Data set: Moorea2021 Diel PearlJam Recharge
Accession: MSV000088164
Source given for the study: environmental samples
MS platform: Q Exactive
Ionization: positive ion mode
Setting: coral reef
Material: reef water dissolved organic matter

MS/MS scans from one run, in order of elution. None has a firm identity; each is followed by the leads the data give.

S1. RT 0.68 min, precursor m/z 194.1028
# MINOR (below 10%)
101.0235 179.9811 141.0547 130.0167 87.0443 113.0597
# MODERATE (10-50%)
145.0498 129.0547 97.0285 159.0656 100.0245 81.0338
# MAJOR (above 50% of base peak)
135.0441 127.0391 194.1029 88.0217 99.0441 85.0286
Ion formula probably C7H16NO5+. (p = 0.54).
Ranked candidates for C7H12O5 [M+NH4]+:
  4-methoxy-6,8-dioxabicyclo[3.2.1]octane-2,3-diol, COC1C2OCC(O2)C(O)C1O 26%
  2-methoxy-6,8-dioxabicyclo[3.2.1]octane-3,4-diol, COC1C2COC(O2)C(O)C1O 11%
  3-methoxy-6,8-dioxabicyclo[3.2.1]octane-2,4-diol, COC1C(O)C2COC(O2)C1O 7%
  other 56%

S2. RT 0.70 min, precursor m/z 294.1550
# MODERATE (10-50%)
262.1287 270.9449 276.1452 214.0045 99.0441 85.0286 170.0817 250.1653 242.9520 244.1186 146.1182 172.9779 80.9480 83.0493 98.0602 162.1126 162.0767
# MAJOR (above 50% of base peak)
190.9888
Ion formula probably C12H24NO7+. A better scan would help confirm this.

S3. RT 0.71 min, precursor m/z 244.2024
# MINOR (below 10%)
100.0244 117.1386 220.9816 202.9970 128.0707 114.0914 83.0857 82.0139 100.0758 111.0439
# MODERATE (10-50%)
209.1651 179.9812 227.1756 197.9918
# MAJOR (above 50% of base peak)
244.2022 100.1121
Likely formula C12H25N3O2 ([M+H]+, ion C12H26N3O2+). (p = 0.87).
Ranked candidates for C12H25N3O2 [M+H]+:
  N'-(6-aminohexyl)hexanediamide, NCCCCCCNC(=O)CCCCC(N)=O 27%
  other 73%

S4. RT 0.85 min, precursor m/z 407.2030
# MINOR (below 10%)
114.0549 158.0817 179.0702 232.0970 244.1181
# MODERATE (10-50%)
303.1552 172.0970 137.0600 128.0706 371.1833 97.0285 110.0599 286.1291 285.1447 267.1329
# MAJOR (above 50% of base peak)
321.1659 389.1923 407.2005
Ion formula probably C17H31N2O9+. A better scan would help confirm this. (p = 0.69)

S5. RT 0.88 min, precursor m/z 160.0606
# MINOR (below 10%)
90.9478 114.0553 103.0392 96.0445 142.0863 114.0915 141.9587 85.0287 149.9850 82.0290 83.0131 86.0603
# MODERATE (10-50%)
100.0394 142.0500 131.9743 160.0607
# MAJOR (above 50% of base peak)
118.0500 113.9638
Likely formula C6H9NO4 ([M+H]+, ion C6H10NO4+). (p = 0.88)

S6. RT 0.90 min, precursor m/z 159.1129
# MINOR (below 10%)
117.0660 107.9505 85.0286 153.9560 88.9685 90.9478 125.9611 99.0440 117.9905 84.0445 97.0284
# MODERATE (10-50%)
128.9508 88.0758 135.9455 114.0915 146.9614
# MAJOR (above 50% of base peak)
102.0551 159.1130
Fragment formulas: 117.0660 C4H9N2O2+, 114.0915 C6H12NO+, 102.0551 C4H8NO2+, 88.0758 C4H10NO+. Ion formula probably C7H15N2O2+. (p = 0.77).
Ranked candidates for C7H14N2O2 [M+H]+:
  2-amino-4-(prop-2-enylamino)butanoic acid, C=CCNCCC(N)C(=O)O 10%
  other 90%

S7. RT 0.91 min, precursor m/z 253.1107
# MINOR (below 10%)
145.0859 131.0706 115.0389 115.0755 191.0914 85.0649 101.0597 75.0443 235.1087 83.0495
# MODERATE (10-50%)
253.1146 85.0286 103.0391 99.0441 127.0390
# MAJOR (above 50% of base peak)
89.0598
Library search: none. Formula candidates: C10H21O5S+ (97% of fragment height). If right, neutral C10H20O5S, [M+H]+. By mass alone: 145.0859 C7H13O3+, 131.0706 C6H11O3+, 115.0755 C6H11O2+, 103.0391 C4H7O3+, 89.0598 C4H9O2+. Often a marker: 89.0598 (polyethylene glycol unit); isomers are possible.

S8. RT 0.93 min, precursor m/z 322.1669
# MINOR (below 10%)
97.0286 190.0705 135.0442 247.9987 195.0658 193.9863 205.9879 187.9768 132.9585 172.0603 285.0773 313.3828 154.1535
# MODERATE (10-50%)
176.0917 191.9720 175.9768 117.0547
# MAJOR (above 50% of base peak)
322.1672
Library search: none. No confident formula. By mass alone: 117.0547 C5H9O3+, 97.0286 C5H5O2+.
